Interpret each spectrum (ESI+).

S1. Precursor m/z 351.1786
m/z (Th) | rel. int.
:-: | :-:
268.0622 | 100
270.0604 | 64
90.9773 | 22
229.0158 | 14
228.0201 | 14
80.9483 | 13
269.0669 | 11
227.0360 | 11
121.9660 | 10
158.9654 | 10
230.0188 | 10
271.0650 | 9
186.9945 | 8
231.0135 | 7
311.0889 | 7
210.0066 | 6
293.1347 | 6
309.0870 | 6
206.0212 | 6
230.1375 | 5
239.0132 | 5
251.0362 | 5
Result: Ion formula probably C17H28NaO6+. A better scan would help confirm this. Much of the strong signal is not assigned to this ion. It comes off at 730 s.

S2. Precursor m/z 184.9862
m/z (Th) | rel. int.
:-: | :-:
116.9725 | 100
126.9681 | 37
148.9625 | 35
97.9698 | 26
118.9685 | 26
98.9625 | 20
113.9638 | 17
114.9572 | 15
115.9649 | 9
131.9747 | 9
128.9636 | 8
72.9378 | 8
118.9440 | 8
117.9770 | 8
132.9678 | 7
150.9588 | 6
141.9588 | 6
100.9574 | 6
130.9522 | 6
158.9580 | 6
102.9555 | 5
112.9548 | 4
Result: Reads as inorganic or metal-containing ion. It comes off at 735 s.

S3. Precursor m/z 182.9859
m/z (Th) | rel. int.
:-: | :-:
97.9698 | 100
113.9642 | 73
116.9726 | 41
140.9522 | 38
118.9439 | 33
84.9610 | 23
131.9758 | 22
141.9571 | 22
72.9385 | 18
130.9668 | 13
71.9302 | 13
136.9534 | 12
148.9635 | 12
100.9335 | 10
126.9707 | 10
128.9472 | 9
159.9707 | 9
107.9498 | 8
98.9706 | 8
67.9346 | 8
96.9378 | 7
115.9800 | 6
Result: Reads as inorganic or metal-containing ion. It comes off at 740 s.

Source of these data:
Organism or sample type: Ceratotherium simum simum
Instrument: maXis
Preparation in this study: Fecal samples extracted with methanol; C18 reversed-phase UHPLC on Bruker maXis QTOF, positive mode LC-MS/MS.
Study design: Untargeted LC-MS/MS metabolomics of rhinoceros fecal extracts from a zoo, collected across many animals and time points. The design includes blanks, pooled QC, spiked QC and standard mixes.
Method: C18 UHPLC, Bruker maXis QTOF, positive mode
Material: feces
Extract: methanol
Project: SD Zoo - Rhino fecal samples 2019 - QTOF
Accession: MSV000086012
